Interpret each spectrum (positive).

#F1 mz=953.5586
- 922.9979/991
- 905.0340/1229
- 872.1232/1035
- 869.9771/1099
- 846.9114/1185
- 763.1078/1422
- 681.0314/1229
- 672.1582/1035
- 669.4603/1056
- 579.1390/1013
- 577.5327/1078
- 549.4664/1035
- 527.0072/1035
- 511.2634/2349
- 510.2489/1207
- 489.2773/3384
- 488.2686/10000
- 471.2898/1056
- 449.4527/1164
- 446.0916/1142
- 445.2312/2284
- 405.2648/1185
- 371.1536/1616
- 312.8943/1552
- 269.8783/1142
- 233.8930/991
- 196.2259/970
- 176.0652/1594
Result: Best ion formula, uncertain: C44H88N2NaO14P2+. Another ion of the same compound would help confirm this. It comes off at 399 s.

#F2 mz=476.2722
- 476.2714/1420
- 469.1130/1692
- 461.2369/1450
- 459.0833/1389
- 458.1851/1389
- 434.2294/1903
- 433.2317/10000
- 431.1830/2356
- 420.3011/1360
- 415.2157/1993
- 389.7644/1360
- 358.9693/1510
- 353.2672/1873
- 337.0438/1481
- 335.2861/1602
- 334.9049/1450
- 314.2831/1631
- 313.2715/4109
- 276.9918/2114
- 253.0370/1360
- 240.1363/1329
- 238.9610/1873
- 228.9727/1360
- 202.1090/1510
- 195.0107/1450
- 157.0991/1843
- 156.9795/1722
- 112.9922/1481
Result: Composition C21H44NNaO7P+; not identified further. A better scan would help confirm this. It comes off at 402 s.

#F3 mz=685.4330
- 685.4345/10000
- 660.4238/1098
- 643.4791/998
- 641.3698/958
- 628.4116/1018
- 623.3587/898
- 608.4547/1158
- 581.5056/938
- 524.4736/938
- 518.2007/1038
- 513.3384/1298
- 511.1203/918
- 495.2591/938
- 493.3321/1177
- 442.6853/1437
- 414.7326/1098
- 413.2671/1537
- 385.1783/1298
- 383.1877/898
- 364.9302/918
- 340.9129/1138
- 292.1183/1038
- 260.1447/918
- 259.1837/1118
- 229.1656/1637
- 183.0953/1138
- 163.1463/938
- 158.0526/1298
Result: Composition C42H63NaO4P+; not identified further. Another ion of the same compound would help confirm this. It comes off at 458 s.

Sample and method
Sample origin: Pseudomonas aeruginosa
Instrument: maXis
Preparation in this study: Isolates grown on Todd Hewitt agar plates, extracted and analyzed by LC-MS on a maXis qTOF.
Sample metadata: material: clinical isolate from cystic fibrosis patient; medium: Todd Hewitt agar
Study: CF Strains Todd Hewitt Agar
